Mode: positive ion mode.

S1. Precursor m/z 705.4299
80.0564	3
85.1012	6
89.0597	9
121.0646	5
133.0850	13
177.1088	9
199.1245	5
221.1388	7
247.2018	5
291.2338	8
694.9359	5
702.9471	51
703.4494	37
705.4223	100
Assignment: Low-mass fragments fit 89.0597 C4H9O2+, 85.1012 C6H13+. No confident formula. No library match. Retention time: 6.3 min.

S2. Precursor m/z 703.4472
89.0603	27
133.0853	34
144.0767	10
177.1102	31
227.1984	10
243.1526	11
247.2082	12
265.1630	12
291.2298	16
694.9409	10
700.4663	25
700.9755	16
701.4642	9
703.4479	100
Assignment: Low-mass fragments fit 89.0603 C4H9O2+. No confident formula. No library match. Retention time: 6.3 min.

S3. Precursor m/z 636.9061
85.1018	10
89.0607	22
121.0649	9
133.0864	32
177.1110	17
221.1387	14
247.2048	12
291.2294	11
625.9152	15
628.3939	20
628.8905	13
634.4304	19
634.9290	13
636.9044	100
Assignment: Low-mass fragments fit 133.0864 C6H13O3+, 121.0649 C8H9O+, 85.1018 C6H13+. No confident formula. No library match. Retention time: 6.3 min.

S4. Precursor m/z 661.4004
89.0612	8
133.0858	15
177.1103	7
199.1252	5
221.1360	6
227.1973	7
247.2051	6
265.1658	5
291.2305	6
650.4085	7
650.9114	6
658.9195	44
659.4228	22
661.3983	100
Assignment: No confident formula. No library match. Retention time: 6.3 min.

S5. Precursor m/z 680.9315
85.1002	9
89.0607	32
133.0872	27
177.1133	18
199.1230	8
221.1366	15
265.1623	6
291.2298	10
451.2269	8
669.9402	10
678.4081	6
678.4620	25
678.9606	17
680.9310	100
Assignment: Low-mass fragments fit 85.1002 C6H13+. No confident formula. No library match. Retention time: 6.3 min.

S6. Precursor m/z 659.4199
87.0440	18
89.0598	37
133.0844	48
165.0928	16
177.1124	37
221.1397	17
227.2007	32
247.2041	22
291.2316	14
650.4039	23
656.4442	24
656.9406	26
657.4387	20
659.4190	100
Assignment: Low-mass fragments fit 89.0598 C4H9O2+, 87.0440 C4H7O2+. No confident formula. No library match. Retention time: 6.3 min.

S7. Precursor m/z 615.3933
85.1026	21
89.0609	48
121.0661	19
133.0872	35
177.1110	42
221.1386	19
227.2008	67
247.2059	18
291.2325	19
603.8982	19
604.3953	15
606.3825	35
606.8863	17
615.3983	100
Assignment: Ion formula probably C29H59O13+. A better scan would help confirm this. Retention time: 6.3 min.

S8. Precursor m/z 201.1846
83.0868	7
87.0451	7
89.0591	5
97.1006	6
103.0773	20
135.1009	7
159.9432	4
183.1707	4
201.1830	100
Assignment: Ion formula C12H25O2+; adduct and structure open. Retention time: 6.3 min.

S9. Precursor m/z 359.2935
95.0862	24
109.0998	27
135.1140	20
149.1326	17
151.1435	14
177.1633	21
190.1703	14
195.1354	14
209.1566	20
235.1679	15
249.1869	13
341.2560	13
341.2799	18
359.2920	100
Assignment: Ion formula C24H39O2+; adduct and structure open. Retention time: 6.3 min.

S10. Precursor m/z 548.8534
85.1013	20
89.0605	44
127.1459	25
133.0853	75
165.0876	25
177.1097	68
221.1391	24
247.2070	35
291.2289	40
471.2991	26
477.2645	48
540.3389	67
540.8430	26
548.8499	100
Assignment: Low-mass fragments fit 89.0605 C4H9O2+, 85.1013 C6H13+. No confident formula. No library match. Retention time: 6.3 min.

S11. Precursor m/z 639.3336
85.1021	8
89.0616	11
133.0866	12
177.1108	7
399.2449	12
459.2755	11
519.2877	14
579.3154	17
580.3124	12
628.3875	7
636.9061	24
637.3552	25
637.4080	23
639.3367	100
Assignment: Ion formula probably C31H52NaO12+. A better scan would help confirm this. Retention time: 6.3 min.

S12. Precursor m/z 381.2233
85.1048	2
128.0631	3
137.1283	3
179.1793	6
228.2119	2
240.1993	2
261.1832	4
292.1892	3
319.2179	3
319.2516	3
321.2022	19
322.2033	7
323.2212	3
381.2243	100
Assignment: Ion formula probably C19H34NaO6+. A better scan would help confirm this. Retention time: 6.3 min.

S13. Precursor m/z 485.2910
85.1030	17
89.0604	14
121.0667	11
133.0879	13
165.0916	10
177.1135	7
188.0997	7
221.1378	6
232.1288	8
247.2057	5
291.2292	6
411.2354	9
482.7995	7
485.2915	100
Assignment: Ion formula probably C29H41O6+. Possibly formed in the source. Retention time: 6.4 min.

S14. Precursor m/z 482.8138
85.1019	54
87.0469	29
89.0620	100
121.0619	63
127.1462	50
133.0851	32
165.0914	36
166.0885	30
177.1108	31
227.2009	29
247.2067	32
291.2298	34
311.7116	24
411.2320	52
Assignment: Low-mass fragments fit 85.1019 C6H13+. No confident formula. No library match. Retention time: 6.4 min.

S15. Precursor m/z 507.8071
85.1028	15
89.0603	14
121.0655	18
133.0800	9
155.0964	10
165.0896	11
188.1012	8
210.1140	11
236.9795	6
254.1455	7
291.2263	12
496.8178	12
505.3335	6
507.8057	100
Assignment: Low-mass fragments fit 121.0655 C8H9O+, 89.0603 C4H9O2+. No confident formula. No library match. Retention time: 6.4 min.

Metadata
Organism or sample type: Homo sapiens
Instrument: maXis impact HD
Material: stool (fecal swab)
Extract: 90% ethanol-water
Method: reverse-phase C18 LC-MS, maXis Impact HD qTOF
Dataset: American Gut Phase 1 - Metabolomics
Tags: human, stool, fecal, metabolome
Repository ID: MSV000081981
